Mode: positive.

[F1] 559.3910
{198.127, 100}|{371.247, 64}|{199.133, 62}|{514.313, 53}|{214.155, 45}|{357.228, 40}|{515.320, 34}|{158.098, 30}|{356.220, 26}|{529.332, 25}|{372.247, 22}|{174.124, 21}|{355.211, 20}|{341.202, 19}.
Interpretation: Not annotated. Elutes at 3.0 min.

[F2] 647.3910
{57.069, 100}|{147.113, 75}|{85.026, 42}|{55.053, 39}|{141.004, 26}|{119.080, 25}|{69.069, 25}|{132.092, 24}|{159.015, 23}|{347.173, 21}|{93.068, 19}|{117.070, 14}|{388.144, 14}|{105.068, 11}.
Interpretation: Fragments with one fitting formula: 119.080 C4H11N2O2+, 117.070 C9H9+, 69.069 C5H9+, 57.069 C4H9+, 55.053 C4H7+. Elutes at 3.2 min.

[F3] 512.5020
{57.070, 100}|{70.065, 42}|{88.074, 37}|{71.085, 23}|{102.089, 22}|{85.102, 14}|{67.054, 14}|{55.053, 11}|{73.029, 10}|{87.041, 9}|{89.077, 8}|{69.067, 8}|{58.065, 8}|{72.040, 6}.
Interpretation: Fragments with one fitting formula: 85.102 C6H13+, 73.029 C3H5O2+, 71.085 C5H11+, 70.065 C4H8N+, 58.065 C3H8N+, 57.070 C4H9+, 55.053 C4H7+. Often a marker: 70.065 (proline immonium); isomers are possible. Elutes at 3.0 min.

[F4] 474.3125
{57.070, 100} = C4H9+|{156.020, 26}|{77.038, 17} = C6H5+|{91.053, 15} = C7H7+|{250.061, 14} = C12H13NO3P+|{147.117, 9} = C11H15+|{105.068, 8} = C8H9+|{215.023, 7}|{174.029, 7} = C6H9NO3P+|{251.059, 4}|{119.082, 4}|{95.048, 4}|{58.072, 4}|{132.092, 2}.
Interpretation: Best ion formula, uncertain: C28H45NO3P+. Class: Benzene and substituted derivatives. Estimated probability 0.79. Elutes at 3.0 min.
Candidates for C28H44NO3P [M+H]+, with the chance of each: CC(C)(C)c1ccc(OP(N)(=O)Oc2ccc(C(C)(C)C)cc2C(C)(C)C)c(C(C)(C)C)c1 (in silico), p=0.15; not listed, p=0.85

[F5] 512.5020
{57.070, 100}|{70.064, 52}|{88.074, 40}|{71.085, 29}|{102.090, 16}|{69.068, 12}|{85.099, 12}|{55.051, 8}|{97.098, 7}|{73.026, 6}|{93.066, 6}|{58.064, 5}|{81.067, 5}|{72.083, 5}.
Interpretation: Formula candidates: C32H66NO3+, score 0.80. If C32H66NO3+: assigned ions: 102.090 C5H12NO+, 88.074 C4H10NO+, 71.085 C5H11+, 70.064 C4H8N+, 58.064 C3H8N+, 57.070 C4H9+. Elutes at 3.2 min.

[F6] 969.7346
{335.217, 100} = C18H32NaO4+|{336.222, 33}|{657.502, 28}|{685.452, 28}|{658.502, 20}|{69.069, 19} = C5H9+|{55.054, 19} = C4H7+|{81.069, 18} = C6H9+|{57.070, 14} = C4H9+|{686.463, 12}|{83.083, 12}|{85.099, 12}|{99.076, 10}|{121.099, 10}.
Interpretation: Best ion formula, uncertain: C57H102NaO10+. Elutes at 3.2 min.

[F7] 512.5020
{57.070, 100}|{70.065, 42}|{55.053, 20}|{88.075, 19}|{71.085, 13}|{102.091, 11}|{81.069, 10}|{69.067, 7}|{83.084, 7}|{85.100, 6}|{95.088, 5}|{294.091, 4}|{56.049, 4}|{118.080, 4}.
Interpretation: Formula candidates: C32H66NO3+, score 0.81. If C32H66NO3+: main product ions: 102.091 C5H12NO+, 88.075 C4H10NO+, 85.100 C6H13+, 83.084 C6H11+, 81.069 C6H9+, 71.085 C5H11+, 70.065 C4H8N+, 57.070 C4H9+, 55.053 C4H7+. Elutes at 3.3 min.

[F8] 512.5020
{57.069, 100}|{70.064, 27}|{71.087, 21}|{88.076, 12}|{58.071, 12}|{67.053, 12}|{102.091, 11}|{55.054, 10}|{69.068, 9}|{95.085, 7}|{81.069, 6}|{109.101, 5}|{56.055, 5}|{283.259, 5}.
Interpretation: Formula candidates: C32H66NO3+, score 0.81. If C32H66NO3+: assigned ions: 109.101 C8H13+, 102.091 C5H12NO+, 95.085 C7H11+, 88.076 C4H10NO+, 81.069 C6H9+, 71.087 C5H11+, 70.064 C4H8N+, 69.068 C5H9+, 67.053 C5H7+, 57.069 C4H9+, 55.054 C4H7+. Elutes at 3.0 min.

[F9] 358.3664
{57.070, 100} = C4H9+|{70.064, 54} = C4H8N+|{55.054, 23} = C4H7+|{55.043, 20}|{77.040, 15}|{171.101, 13}|{69.070, 12} = C5H9+|{59.066, 10}|{58.070, 9}|{88.074, 6} = C4H10NO+|{91.056, 6}|{159.098, 4}|{71.064, 4}|{131.077, 4}.
Interpretation: [M+H]+ of C22H47NO2; a weak lead is Stearyldiethanolamine, CCCCCCCCCCCCCCCCCCN(CCO)CCO or something close to it. Class: Organonitrogen compounds. Estimated probability 0.52. Elutes at 3.0 min.
Candidates for C22H47NO2 [M+H]+, with the chance of each: Stearyldiethanolamine, CCCCCCCCCCCCCCCCCCN(CCO)CCO, p=0.52; not listed, p=0.48

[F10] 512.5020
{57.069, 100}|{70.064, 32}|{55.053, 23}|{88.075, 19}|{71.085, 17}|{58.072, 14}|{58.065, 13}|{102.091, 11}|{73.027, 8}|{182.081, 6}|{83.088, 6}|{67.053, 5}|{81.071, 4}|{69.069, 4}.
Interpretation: Formula candidates: C32H66NO3+, score 0.81. If C32H66NO3+: assigned ions: 102.091 C5H12NO+, 88.075 C4H10NO+, 81.071 C6H9+, 73.027 C3H5O2+, 71.085 C5H11+, 70.064 C4H8N+, 67.053 C5H7+, 58.065 C3H8N+, 57.069 C4H9+, 55.053 C4H7+. Elutes at 3.0 min.

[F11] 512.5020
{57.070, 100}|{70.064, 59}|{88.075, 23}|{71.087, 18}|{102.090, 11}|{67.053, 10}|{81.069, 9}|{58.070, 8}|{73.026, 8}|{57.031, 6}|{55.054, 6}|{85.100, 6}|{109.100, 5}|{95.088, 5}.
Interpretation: Formula candidates: C32H66NO3+, score 0.78. If C32H66NO3+: fragment formulas: 109.100 C8H13+, 102.090 C5H12NO+, 88.075 C4H10NO+, 85.100 C6H13+, 81.069 C6H9+, 71.087 C5H11+, 70.064 C4H8N+, 67.053 C5H7+, 57.070 C4H9+, 55.054 C4H7+. Elutes at 3.2 min.

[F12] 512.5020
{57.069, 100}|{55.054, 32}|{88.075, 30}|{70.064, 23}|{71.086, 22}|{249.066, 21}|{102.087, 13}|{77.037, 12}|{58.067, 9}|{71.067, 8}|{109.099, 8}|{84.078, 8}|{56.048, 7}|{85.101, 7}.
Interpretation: Formula candidates: C32H66NO3+, score 0.67. If C32H66NO3+: fragment formulas: 88.075 C4H10NO+, 85.101 C6H13+, 77.037 C6H5+, 71.086 C5H11+, 70.064 C4H8N+, 57.069 C4H9+, 56.048 C3H6N+, 55.054 C4H7+. Elutes at 3.1 min.

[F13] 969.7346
{335.218, 100}|{336.220, 32}|{685.448, 29}|{81.068, 28}|{657.498, 27}|{57.069, 26} = C4H9+|{71.084, 21} = C5H11+|{69.070, 21} = C5H9+|{658.506, 17}|{97.098, 14}|{67.054, 14} = C5H7+|{133.095, 12}|{91.050, 11}|{93.067, 11}.
Interpretation: Best ion formula, uncertain: C57H102NaO10+. Elutes at 3.2 min.

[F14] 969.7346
{335.215, 100} = C18H32NaO4+|{81.069, 29}|{686.458, 25}|{69.069, 22} = C5H9+|{685.455, 20}|{109.099, 20}|{336.218, 19}|{657.503, 17}|{55.053, 16} = C4H7+|{57.068, 16}|{85.102, 14} = C6H13+|{135.113, 14}|{71.085, 14} = C5H11+|{95.084, 13}.
Interpretation: Best ion formula, uncertain: C57H102NaO10+. Elutes at 3.2 min.

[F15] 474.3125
{57.070, 100} = C4H9+|{156.020, 31}|{77.038, 26} = C6H5+|{250.062, 22}|{174.028, 13}|{91.054, 10} = C7H7+|{105.070, 6} = C8H9+|{147.115, 4} = C11H15+|{58.072, 4}|{119.084, 4}|{157.026, 3}|{55.053, 3}|{120.084, 3}|{251.065, 3}.
Interpretation: Best ion formula, uncertain: C28H45NO3P+. Class: Benzene and substituted derivatives. Estimated probability 0.79. Elutes at 3.0 min.
Candidates for C28H44NO3P [M+H]+, with the chance of each: CC(C)(C)c1ccc(OP(N)(=O)Oc2ccc(C(C)(C)C)cc2C(C)(C)C)c(C(C)(C)C)c1 (in silico), p=0.15; not listed, p=0.85

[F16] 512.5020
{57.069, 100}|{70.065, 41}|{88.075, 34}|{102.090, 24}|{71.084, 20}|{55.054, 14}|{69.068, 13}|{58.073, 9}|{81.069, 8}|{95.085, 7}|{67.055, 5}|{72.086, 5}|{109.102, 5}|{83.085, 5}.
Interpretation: Formula candidates: C32H66NO3+, score 0.79. If C32H66NO3+: main product ions: 109.102 C8H13+, 102.090 C5H12NO+, 95.085 C7H11+, 88.075 C4H10NO+, 83.085 C6H11+, 81.069 C6H9+, 70.065 C4H8N+, 67.055 C5H7+, 57.069 C4H9+, 55.054 C4H7+. Elutes at 3.2 min.

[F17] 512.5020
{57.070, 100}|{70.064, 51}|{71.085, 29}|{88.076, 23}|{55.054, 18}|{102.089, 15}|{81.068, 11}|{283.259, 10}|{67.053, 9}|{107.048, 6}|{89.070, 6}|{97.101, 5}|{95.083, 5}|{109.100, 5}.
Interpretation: Formula candidates: C32H66NO3+, score 0.80. If C32H66NO3+: peaks explained: 109.100 C8H13+, 107.048 C7H7O+, 102.089 C5H12NO+, 97.101 C7H13+, 88.076 C4H10NO+, 71.085 C5H11+, 70.064 C4H8N+, 67.053 C5H7+, 57.070 C4H9+, 55.054 C4H7+. Elutes at 2.9 min.

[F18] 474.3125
{57.069, 100} = C4H9+|{156.019, 27}|{77.038, 25} = C6H5+|{250.057, 17}|{91.054, 17} = C7H7+|{208.098, 15}|{174.030, 9} = C6H9NO3P+|{58.071, 8}|{117.071, 8} = C9H9+|{105.069, 7} = C8H9+|{132.094, 7}|{153.064, 6}|{95.048, 6}|{104.058, 5}.
Interpretation: Best ion formula, uncertain: C28H45NO3P+. Class: Benzene and substituted derivatives. Estimated probability 0.79. Elutes at 3.0 min.
Candidates for C28H44NO3P [M+H]+, with the chance of each: CC(C)(C)c1ccc(OP(N)(=O)Oc2ccc(C(C)(C)C)cc2C(C)(C)C)c(C(C)(C)C)c1 (in silico), p=0.15; not listed, p=0.85

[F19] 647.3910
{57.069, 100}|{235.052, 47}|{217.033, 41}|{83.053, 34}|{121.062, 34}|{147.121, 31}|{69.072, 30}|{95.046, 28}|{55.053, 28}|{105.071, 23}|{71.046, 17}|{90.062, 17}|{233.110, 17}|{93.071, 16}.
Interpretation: Fragments with one fitting formula: 57.069 C4H9+, 55.053 C4H7+. Elutes at 3.2 min.

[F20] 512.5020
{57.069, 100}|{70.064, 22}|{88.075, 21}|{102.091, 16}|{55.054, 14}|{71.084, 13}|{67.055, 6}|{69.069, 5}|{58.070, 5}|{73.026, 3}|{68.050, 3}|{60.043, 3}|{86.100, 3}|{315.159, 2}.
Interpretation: Formula candidates: C32H66NO3+, score 0.81. If C32H66NO3+: peaks explained: 102.091 C5H12NO+, 88.075 C4H10NO+, 71.084 C5H11+, 70.064 C4H8N+, 69.069 C5H9+, 67.055 C5H7+, 57.069 C4H9+, 55.054 C4H7+. Elutes at 3.1 min.

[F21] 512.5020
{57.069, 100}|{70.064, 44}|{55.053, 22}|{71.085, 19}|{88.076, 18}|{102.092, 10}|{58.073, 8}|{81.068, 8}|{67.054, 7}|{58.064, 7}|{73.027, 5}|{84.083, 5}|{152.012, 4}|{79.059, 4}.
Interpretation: Formula candidates: C32H66NO3+, score 0.84. If C32H66NO3+: fragments: 102.092 C5H12NO+, 88.076 C4H10NO+, 73.027 C3H5O2+, 71.085 C5H11+, 70.064 C4H8N+, 67.054 C5H7+, 58.064 C3H8N+, 57.069 C4H9+, 55.053 C4H7+. Elutes at 3.1 min.

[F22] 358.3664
{70.064, 100} = C4H8N+|{57.069, 86} = C4H9+|{55.054, 46} = C4H7+|{65.037, 27} = C5H5+|{72.089, 12}|{102.090, 11} = C5H12NO+|{58.061, 8}|{132.087, 7}|{233.107, 6}|{169.071, 4}|{237.040, 3}|{230.088, 3}|{227.266, 2}.
Interpretation: Likely formula C22H47NO2 ([M+H]+, ion C22H48NO2+). Class: Organonitrogen compounds. Estimated probability 0.87. Elutes at 2.9 min.
Candidates for C22H47NO2 [M+H]+, with the chance of each: Stearyldiethanolamine, CCCCCCCCCCCCCCCCCCN(CCO)CCO, p=0.18; CC(CCOCCNCCOCCC(C)CC(C)(C)C)CC(C)(C)C, p=0.03; not listed, p=0.79

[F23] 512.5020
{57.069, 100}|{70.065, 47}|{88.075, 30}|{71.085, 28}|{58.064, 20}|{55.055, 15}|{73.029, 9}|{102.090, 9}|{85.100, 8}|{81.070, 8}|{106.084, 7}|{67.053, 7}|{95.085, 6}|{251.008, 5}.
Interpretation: Formula candidates: C32H66NO3+, score 0.79. If C32H66NO3+: fragments: 102.090 C5H12NO+, 95.085 C7H11+, 88.075 C4H10NO+, 85.100 C6H13+, 81.070 C6H9+, 73.029 C3H5O2+, 71.085 C5H11+, 70.065 C4H8N+, 67.053 C5H7+, 58.064 C3H8N+, 57.069 C4H9+, 55.055 C4H7+. Elutes at 3.2 min.

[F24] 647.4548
{57.070, 100} = C4H9+|{147.115, 45}|{235.049, 40} = C12H12O3P+|{91.053, 19} = C7H7+|{95.047, 15}|{105.068, 10} = C8H9+|{236.053, 8}|{119.085, 6} = C9H11+|{92.055, 4}|{291.110, 4}|{106.070, 4}|{148.121, 3}|{291.127, 3}|{117.067, 3}.
Interpretation: Tentatively Irgafos 168, CC(C)(C)c1ccc(OP(Oc2ccc(C(C)(C)C)cc2C(C)(C)C)Oc2ccc(C(C)(C)C)cc2C(C)(C)C)c(C(C)(C)C)c1 (C42H63O3P, [M+H]+). Class: Benzene and substituted derivatives. Estimated probability 0.53. Elutes at 3.3 min.
Candidates for C42H63O3P [M+H]+, with the chance of each: Irgafos 168, CC(C)(C)c1ccc(OP(Oc2ccc(C(C)(C)C)cc2C(C)(C)C)Oc2ccc(C(C)(C)C)cc2C(C)(C)C)c(C(C)(C)C)c1, p=0.53; not listed, p=0.47

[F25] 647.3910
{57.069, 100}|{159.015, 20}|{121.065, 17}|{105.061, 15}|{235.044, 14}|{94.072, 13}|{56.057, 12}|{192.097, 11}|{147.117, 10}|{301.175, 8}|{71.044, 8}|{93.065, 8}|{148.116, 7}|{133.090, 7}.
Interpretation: Fragments with one fitting formula: 147.117 C11H15+, 57.069 C4H9+. Elutes at 3.2 min.

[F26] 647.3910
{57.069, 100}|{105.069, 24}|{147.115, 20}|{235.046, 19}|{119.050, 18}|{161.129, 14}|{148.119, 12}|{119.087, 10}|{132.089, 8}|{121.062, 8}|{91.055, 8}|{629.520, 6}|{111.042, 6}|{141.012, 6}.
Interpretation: Fragments with one fitting formula: 91.055 C7H7+, 57.069 C4H9+. Elutes at 3.2 min.

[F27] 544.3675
{198.126, 100} = C14H16N+|{341.197, 49} = C24H25N2+|{514.319, 43} = C36H40N3+ (loss of C2H6)|{174.126, 39} = C12H16N+|{355.212, 36}|{356.221, 31}|{499.293, 28}|{158.095, 27} = C11H12N+|{371.244, 26} = C26H31N2+|{528.329, 26}|{315.183, 25} = C22H23N2+|{199.135, 24}|{512.296, 24}|{515.323, 21}.
Interpretation: Best ion formula, uncertain: C38H46N3+. Estimated probability 0.68. Elutes at 3.0 min.
Candidates for C38H45N3 [M+H]+, with the chance of each: CC1=CC(C)(C)Nc2ccc(Cc3cc(Cc4ccc5c(c4)C(C)=CC(C)(C)N5)c4c(c3)C(C)=CC(C)(C)N4)cc21, p=0.11; CC1=CC(C)(C)Nc2ccc(C(C)(c3ccc4c(c3)C(C)=CC(C)(C)N4)c3ccc4c(c3)C(C)=CC(C)(C)N4)cc21 (in silico), p=0.10; not listed, p=0.79

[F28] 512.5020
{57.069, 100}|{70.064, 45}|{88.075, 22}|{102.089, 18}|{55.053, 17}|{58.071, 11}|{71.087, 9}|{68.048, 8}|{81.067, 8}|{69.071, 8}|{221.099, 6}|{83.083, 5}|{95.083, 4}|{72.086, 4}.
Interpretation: Formula candidates: C32H66NO3+, score 0.72. If C32H66NO3+: peaks explained: 88.075 C4H10NO+, 70.064 C4H8N+, 69.071 C5H9+, 68.048 C4H6N+, 57.069 C4H9+, 55.053 C4H7+. Elutes at 3.0 min.

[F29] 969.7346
{335.216, 100} = C18H32NaO4+|{657.506, 28}|{57.070, 25} = C4H9+|{81.069, 23} = C6H9+|{336.214, 23}|{685.458, 21} = C39H66NaO8+|{71.086, 18} = C5H11+|{658.508, 16}|{375.250, 15}|{67.053, 15} = C5H7+|{93.070, 12} = C7H9+|{79.053, 12}|{686.462, 12}|{55.053, 10} = C4H7+.
Interpretation: Best ion formula, uncertain: C57H102NaO10+. Elutes at 3.2 min.

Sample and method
Species: Antarctic bacteria
Instrument: Agilent QTOF
Study design: Antarctic bacterial strains were grown in several culture media and exposed to elicitors (sodium nitroprusside, lipopolysaccharide, coculture) to activate silent secondary metabolite production. Ethyl acetate extracts were profiled by LC-QTOF-MS/MS and molecular networking, with uninoculated media as controls.
Run details: treatment: lipopolysaccharide (LPS); medium: M2
Dataset: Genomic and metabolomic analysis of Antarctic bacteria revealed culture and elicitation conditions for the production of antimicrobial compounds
